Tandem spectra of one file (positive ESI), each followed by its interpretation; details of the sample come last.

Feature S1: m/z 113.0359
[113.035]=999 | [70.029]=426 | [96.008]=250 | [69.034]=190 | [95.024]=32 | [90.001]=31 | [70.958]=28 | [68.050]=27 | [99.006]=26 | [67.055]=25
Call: [M+H]+ of C4H4N2O2; best candidate, uncertain: Uracil, O=c1cc[nH]c(=O)[nH]1. Confidence 0.52. RT = 204 s.
Candidates for C4H4N2O2 [M+H]+, with the chance of each: Uracil, O=c1cc[nH]c(=O)[nH]1 (0.52) | not listed (0.48)
Peaks: 113.035 C4H5N2O2+ (precursor) | 96.008 C4H2NO2+ loss of NH3 | 95.024 C4H3N2O+ loss of H2O | 70.029 C3H4NO+ loss of HNCO

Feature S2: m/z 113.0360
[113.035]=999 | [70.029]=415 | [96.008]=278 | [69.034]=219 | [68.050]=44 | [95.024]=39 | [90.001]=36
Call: [M+H]+ of C4H4N2O2; best candidate, uncertain: Uracil, O=c1cc[nH]c(=O)[nH]1. Confidence 0.52. RT = 215 s.
Candidates for C4H4N2O2 [M+H]+, with the chance of each: Uracil, O=c1cc[nH]c(=O)[nH]1 (0.52) | not listed (0.48)
Peaks: 113.035 C4H5N2O2+ (precursor) | 96.008 C4H2NO2+ loss of NH3 | 95.024 C4H3N2O+ loss of H2O | 70.029 C3H4NO+ loss of HNCO

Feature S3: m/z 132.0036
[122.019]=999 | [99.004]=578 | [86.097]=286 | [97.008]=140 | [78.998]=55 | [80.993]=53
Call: Likely magnesium adduct ion: MgC4H5O2Na+. Confidence 0.94. RT = 214 s

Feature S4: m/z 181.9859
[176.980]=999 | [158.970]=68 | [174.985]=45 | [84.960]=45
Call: Likely inorganic or metal-containing ion. Confidence 0.80. RT = 213 s

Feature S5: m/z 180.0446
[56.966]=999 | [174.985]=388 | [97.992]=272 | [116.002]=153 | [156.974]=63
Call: Likely calcium adduct ion: CaC6H10N3O+. Confidence 0.59. RT = 212 s

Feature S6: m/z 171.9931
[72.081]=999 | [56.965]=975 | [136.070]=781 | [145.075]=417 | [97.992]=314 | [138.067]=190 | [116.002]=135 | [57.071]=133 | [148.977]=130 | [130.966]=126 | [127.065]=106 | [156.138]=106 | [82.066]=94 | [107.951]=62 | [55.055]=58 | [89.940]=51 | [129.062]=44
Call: Likely iron adduct ion: FeC4H8N2O2+. Confidence 0.93. RT = 204 s

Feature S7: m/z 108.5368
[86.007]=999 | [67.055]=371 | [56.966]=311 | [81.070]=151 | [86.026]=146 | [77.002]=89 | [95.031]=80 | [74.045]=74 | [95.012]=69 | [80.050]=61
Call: No confident formula. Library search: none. RT = 214 s

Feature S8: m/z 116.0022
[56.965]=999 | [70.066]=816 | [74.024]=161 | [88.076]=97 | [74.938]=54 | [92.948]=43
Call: No confident formula. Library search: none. RT = 204 s

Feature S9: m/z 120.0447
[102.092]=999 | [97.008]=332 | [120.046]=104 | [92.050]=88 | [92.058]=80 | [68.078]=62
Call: Tentative composition C7H6NO+. This spectrum alone may not be enough to confirm it. RT = 216 s

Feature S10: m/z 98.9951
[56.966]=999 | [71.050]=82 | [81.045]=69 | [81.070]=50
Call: No confident formula. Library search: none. RT = 216 s

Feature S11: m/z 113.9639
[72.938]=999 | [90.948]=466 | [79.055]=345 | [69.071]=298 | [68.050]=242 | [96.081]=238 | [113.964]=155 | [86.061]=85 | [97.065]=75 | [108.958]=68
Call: Likely iron adduct ion: FeC2H4NO+. Confidence 0.97. RT = 204 s

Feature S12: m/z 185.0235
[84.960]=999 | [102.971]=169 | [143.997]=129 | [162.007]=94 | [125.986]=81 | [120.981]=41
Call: Likely calcium adduct ion: CaC5H9N2O3+. Confidence 0.93. RT = 214 s

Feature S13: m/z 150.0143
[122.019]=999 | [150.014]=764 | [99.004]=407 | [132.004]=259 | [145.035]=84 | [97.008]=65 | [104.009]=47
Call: Precursor loses H2O to 132.004, CO to 122.019. No confident formula. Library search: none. RT = 205 s

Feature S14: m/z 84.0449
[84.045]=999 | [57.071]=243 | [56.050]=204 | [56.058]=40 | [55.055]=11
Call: Ion C4H6NO+, likely [M+H]+ of C4H5NO; structure open. RT = 207 s

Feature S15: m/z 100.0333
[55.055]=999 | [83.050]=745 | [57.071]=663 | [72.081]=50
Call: Fragments with one fitting formula: 55.055 C4H7+. No confident formula. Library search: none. RT = 205 s

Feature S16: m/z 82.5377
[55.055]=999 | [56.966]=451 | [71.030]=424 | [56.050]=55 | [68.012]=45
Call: No confident formula. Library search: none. RT = 213 s

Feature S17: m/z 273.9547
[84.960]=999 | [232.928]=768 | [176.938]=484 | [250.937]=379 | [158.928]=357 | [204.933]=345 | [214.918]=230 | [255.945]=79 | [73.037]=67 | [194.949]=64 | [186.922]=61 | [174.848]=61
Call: Likely inorganic or metal-containing ion. Confidence 0.80. RT = 212 s

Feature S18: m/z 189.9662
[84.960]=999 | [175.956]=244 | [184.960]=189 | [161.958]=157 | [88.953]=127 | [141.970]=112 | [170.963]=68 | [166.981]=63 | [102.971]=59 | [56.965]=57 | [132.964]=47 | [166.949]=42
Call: Likely inorganic or metal-containing ion. Confidence 0.80. RT = 207 s

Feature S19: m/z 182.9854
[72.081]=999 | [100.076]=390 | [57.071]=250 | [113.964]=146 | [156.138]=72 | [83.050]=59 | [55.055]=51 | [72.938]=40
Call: Likely iron adduct ion: FeC5H7N2O2+. A better scan would help confirm this. Confidence 0.80. RT = 213 s

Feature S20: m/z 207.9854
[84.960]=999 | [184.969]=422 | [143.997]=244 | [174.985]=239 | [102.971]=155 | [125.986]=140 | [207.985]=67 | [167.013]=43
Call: Likely inorganic or metal-containing ion. Confidence 0.80. RT = 216 s

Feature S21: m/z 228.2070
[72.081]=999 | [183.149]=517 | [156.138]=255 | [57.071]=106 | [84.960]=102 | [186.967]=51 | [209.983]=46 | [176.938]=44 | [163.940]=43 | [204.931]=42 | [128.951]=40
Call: Tentative composition C12H26N3O+. This spectrum alone may not be enough to confirm it. Confidence 0.76. RT = 209 s.
Peaks: 183.149 C10H19N2O+ loss of C2H7N | 156.138 C9H18NO+ loss of C3H8N2 | 72.081 C4H10N+ | 57.071 C4H9+

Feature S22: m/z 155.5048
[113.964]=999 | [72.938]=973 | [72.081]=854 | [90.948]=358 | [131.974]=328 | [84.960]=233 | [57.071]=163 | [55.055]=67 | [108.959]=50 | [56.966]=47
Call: Likely inorganic or metal-containing ion. A better scan would help confirm this. Confidence 0.78. RT = 212 s

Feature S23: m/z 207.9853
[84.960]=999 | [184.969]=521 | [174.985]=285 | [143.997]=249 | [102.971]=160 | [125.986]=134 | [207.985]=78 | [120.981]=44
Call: Likely inorganic or metal-containing ion. Confidence 0.80. RT = 205 s

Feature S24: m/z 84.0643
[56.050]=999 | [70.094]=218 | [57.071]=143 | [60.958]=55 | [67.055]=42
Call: No confident formula. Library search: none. RT = 215 s

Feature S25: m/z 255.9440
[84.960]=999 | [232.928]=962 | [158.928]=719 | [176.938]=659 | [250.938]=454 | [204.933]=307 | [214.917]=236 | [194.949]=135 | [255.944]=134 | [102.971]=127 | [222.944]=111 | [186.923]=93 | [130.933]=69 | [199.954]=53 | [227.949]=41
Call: Likely inorganic or metal-containing ion. Confidence 0.80. RT = 211 s

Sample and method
Instrument: Q Exactive Plus
Study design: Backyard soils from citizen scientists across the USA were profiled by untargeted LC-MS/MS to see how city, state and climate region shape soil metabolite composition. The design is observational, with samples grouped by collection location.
State: CA
Material: backyard soil
Setting: city: Ladera Ranch
Method: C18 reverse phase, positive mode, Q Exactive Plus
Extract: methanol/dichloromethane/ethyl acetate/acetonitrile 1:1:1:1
Project: Universtiy of Oklahoma USA soils 2019
